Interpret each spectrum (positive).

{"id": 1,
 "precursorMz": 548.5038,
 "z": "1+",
 "peaks": [[419.3536, 13.9, "C27H47O3+"], [219.1749, 3.7], [205.1223, 3.3], [167.0705, 19.0, "C9H11O3+"], [163.1123, 15.7, "C11H15O+"], [149.0601, 47.9, "C9H9O2+"], [107.0498, 100.0, "C7H7O+"], [71.0865, 3.5], [57.0708, 11.3, "C4H9+"]]}
Assignment: Likely Irganox 1076, CCCCCCCCCCCCCCCCCCOC(=O)CCc1cc(C(C)(C)C)c(O)c(C(C)(C)C)c1 or a close isomer (C35H62O3, [M+NH4]+). Class: Fatty Acyls. RT = 7.7 min Collision energy 40.
Candidates for C35H62O3 [M+NH4]+, with the chance of each: Irganox 1076, CCCCCCCCCCCCCCCCCCOC(=O)CCc1cc(C(C)(C)C)c(O)c(C(C)(C)C)c1: 82%; not listed: 18%

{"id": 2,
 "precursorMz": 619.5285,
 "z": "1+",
 "peaks": [[619.5277, 100.0, "precursor"], [389.7590, 1.7], [379.3206, 3.4, "C22H44NaO3+"], [377.3055, 4.1, "C22H42NaO3+"], [303.2686, 5.9, "C19H36NaO+"], [301.7990, 6.2], [285.2585, 3.9, "C21H33+"], [253.2719, 14.6], [252.2689, 29.2], [169.0684, 1.6], [121.1018, 3.8, "C9H13+"], [109.1017, 2.5, "C8H13+"], [107.0859, 4.3, "C8H11+"], [97.1020, 3.7, "C7H13+"], [97.0657, 1.6, "C6H9O+"], [95.0864, 11.4, "C7H11+"], [93.0706, 7.3, "C7H9+"], [91.0549, 3.4, "C7H7+"], [85.1021, 6.7, "C6H13+"], [83.0863, 4.2, "C6H11+"], [81.0707, 15.1, "C6H9+"], [79.0550, 4.2, "C6H7+"], [75.0786, 1.5], [71.0864, 16.4, "C5H11+"], [70.0061, 1.5], [69.0707, 5.0, "C5H9+"], [67.0551, 11.8, "C5H7+"], [63.9787, 1.5], [57.0708, 19.3, "C4H9+"], [57.0344, 6.8, "C3H5O+"], [56.0505, 21.9], [55.0552, 5.8, "C4H7+"]]}
Assignment: Ion formula probably C37H72NaO5+. Class: Glycerolipids. This ion alone may not settle the call. RT = 7.7 min Collision energy 40.

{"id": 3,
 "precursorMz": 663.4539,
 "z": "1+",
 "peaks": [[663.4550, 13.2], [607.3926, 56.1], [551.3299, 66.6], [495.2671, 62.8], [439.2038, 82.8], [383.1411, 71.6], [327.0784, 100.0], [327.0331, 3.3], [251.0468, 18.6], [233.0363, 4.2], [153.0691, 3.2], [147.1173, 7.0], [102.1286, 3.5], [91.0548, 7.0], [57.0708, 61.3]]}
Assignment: Small ions: 147.1173 C11H15+, 91.0548 C7H7+. RT = 7.7 min Collision energy 40.

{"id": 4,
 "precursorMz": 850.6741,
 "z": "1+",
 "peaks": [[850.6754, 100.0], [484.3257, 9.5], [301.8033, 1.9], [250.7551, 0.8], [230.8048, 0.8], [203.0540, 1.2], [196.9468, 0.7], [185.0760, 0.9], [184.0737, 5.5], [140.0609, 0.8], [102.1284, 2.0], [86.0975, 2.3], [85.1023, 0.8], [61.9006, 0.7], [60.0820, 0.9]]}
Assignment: Small ions: 102.1284 C6H16N+, 85.1023 C6H13+. RT = 7.7 min Collision energy 40.

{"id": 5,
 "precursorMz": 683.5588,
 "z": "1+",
 "peaks": [[683.5588, 100.0, "precursor"], [399.2879, 2.2, "C24H40NaO3+"], [348.3067, 1.8], [343.2612, 2.4], [301.7982, 6.5], [237.8438, 1.9], [226.8996, 1.5], [135.1177, 1.8, "C10H15+"], [131.0870, 1.9, "C10H11+"], [108.0275, 1.5], [105.0706, 2.2, "C8H9+"], [102.1283, 4.6], [95.0862, 2.8, "C7H11+"], [93.0706, 2.2, "C7H9+"], [91.0548, 1.6, "C7H7+"], [85.1020, 2.3, "C6H13+"], [81.0706, 3.7, "C6H9+"], [79.0547, 1.7, "C6H7+"], [75.9486, 2.5], [71.0863, 2.6, "C5H11+"], [69.0706, 3.7, "C5H9+"], [67.0550, 3.3, "C5H7+"], [60.0818, 3.6], [59.0613, 3.2], [57.0708, 3.5, "C4H9+"], [55.0552, 2.3, "C4H7+"], [53.9100, 1.5]]}
Assignment: Ion formula probably C42H76NaO5+. This ion alone may not settle the call. RT = 7.7 min Collision energy 40.

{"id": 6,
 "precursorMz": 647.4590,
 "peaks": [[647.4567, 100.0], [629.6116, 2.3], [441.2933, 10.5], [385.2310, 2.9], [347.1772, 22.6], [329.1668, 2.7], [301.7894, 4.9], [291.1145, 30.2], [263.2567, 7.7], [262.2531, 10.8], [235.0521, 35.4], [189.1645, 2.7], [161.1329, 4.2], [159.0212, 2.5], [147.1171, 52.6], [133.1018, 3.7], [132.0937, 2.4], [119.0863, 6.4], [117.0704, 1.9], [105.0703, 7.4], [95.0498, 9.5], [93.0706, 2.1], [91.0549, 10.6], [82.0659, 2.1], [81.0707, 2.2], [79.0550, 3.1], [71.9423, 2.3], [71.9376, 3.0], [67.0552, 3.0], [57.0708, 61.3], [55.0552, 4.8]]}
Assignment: Small ions: 161.1329 C12H17+, 133.1018 C10H13+, 119.0863 C9H11+, 105.0703 C8H9+, 95.0498 C6H7O+, 91.0549 C7H7+, 79.0550 C6H7+. Commonly read as 91.0549 (benzyl or tropylium), though other structures fit. RT = 7.7 min Collision energy 40.

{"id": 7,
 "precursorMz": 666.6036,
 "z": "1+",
 "peaks": [[631.5670, 59.2], [395.3522, 7.5], [367.3210, 94.5], [339.2896, 100.0], [313.2748, 3.4], [311.2577, 10.2], [301.7741, 3.4], [293.2854, 3.0], [264.2684, 11.7], [149.1332, 4.7, "C11H17+"], [135.1171, 10.4, "C10H15+"], [123.1176, 5.5, "C9H15+"], [121.1017, 15.0, "C9H13+"], [111.1172, 7.0, "C8H15+"], [109.1017, 14.9, "C8H13+"], [107.0861, 10.2, "C8H11+"], [102.1283, 45.3], [97.1018, 23.6, "C7H13+"], [97.0657, 3.6], [95.0862, 40.3, "C7H11+"], [93.0706, 15.1, "C7H9+"], [85.1019, 5.3, "C6H13+"], [83.0863, 41.2, "C6H11+"], [81.0707, 39.3, "C6H9+"], [79.0550, 11.8, "C6H7+"], [71.0864, 13.3, "C5H11+"], [69.0707, 60.3, "C5H9+"], [67.0551, 35.3, "C5H7+"], [60.0818, 3.4], [57.0708, 24.3, "C4H9+"], [57.0343, 18.0, "C3H5O+"], [55.0551, 49.4, "C4H7+"]]}
Assignment: The ion is C41H80NO5+. Class: Glycerolipids. RT = 7.7 min Collision energy 40.

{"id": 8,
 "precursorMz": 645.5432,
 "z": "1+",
 "peaks": [[645.5441, 100.0, "precursor"], [634.6722, 0.7], [627.7022, 0.8], [456.0954, 0.7], [423.3123, 0.8], [361.2735, 0.9, "C21H38NaO3+"], [301.8176, 1.4], [301.7770, 2.2], [210.7697, 0.7], [95.0857, 1.0, "C7H11+"], [81.0706, 1.2, "C6H9+"], [71.0863, 1.2, "C5H11+"], [67.0551, 1.1, "C5H7+"], [57.0708, 1.2, "C4H9+"], [57.0344, 0.7, "C3H5O+"]]}
Assignment: The ion is C39H74NaO5+. Class: Glycerolipids. This ion alone may not settle the call. RT = 7.7 min Collision energy 40.

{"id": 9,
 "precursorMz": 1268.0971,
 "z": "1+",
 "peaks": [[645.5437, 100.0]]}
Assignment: Ion formula probably C78H148NaO10+. This scan alone may not settle the call. Much of the strong signal is not assigned to this ion. RT = 7.7 min Collision energy 40.

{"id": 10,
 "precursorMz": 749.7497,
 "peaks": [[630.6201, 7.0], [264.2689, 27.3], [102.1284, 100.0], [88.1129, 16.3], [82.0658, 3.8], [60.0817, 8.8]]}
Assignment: Formula candidates: C48H97N2O3+ (score 0.62, explains 67%). Top candidate: [M+H]+ of C48H96N2O3. If C48H97N2O3+: fragments: 102.1284 C6H16N+, 88.1129 C5H14N+, 60.0817 C3H10N+. RT = 7.7 min Collision energy 40.

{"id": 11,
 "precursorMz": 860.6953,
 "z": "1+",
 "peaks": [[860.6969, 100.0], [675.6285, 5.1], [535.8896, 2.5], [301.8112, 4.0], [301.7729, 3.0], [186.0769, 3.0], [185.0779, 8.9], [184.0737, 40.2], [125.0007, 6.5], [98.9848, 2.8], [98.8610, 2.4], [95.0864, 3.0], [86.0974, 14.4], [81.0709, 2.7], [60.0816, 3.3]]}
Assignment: Small ions: 95.0864 C7H11+, 86.0974 C5H12N+, 81.0709 C6H9+, 60.0816 C3H10N+. RT = 7.8 min Collision energy 40.

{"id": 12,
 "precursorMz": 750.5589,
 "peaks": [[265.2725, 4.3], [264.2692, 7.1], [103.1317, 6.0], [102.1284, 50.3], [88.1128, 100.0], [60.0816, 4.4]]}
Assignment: Small ions: 102.1284 C6H16N+, 88.1128 C5H14N+. Formula candidates: C47H77NO4P+ (score 0.39, explains 71%). The spectrum may be mixed. RT = 7.8 min Collision energy 40.

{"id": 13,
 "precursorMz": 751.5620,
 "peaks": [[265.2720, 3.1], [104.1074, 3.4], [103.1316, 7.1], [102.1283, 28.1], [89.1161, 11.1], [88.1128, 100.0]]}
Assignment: Small ions: 102.1283 C6H16N+, 88.1128 C5H14N+. Formula candidates: C46H75N2O6+ (score 0.09, explains 58%). RT = 7.8 min Collision energy 40.

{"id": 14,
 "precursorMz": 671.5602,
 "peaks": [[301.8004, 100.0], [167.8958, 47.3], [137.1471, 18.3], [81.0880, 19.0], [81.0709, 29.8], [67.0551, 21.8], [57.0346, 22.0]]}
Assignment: Ion formula probably C41H76NaO5+. This ion alone may not settle the call. The spectrum may be mixed. RT = 7.8 min Collision energy 40.

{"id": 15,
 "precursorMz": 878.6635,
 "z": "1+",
 "peaks": [[737.6459, 100.0], [451.4164, 42.4, "C29H55O3+"], [420.4217, 3.2], [377.3737, 3.9], [330.2784, 5.9], [301.8023, 9.2], [269.2273, 4.9, "C20H29+"], [203.1804, 4.0], [184.0733, 29.6, "C9H12O4+•"], [147.1179, 3.1], [133.1017, 6.8, "C10H13+"], [131.0864, 6.5, "C10H11+"], [129.0701, 3.2], [125.0010, 5.6, "C2H6O4P+"], [123.1176, 4.1, "C9H15+"], [121.1013, 5.3, "C9H13+"], [119.0862, 17.1, "C9H11+"], [117.0703, 4.7, "C9H9+"], [111.1176, 5.3, "C8H15+"], [109.1020, 8.0, "C8H13+"], [107.0863, 8.6, "C8H11+"], [105.0706, 19.4, "C8H9+"], [97.1017, 11.9, "C7H13+"], [95.0862, 26.2, "C7H11+"], [93.0707, 15.4, "C7H9+"], [91.0550, 39.8, "C7H7+"], [88.1128, 3.2], [86.0973, 9.2, "C5H12N+"], [83.0863, 16.7, "C6H11+"], [81.9582, 3.7], [81.0707, 29.2, "C6H9+"], [79.0551, 24.2, "C6H7+"], [71.0864, 6.2, "C5H11+"], [69.0708, 28.5, "C5H9+"], [67.0551, 32.4, "C5H7+"]]}
Assignment: The ion is C51H93NO8P+. Class: Glycerophospholipids. RT = 7.8 min Collision energy 40.

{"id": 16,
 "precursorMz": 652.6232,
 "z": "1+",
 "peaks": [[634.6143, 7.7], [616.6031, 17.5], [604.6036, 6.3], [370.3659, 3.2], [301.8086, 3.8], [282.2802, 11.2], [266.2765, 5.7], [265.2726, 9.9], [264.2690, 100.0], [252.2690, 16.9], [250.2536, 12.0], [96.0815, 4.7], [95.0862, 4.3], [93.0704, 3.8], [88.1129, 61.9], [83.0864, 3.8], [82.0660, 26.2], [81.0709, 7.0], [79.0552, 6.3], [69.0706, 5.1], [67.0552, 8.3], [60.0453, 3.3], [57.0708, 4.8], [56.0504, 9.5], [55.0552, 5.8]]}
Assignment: The ion is C41H82NO4+. RT = 7.8 min Collision energy 40.

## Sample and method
Organism: Homo sapiens
Mass spectrometer: Thermo Q Exactive HF hybrid Orbitrap
Material: A549 cells
Time: 4 days
Treatment: mock infection (DMEM only)
Strain: A549
Title: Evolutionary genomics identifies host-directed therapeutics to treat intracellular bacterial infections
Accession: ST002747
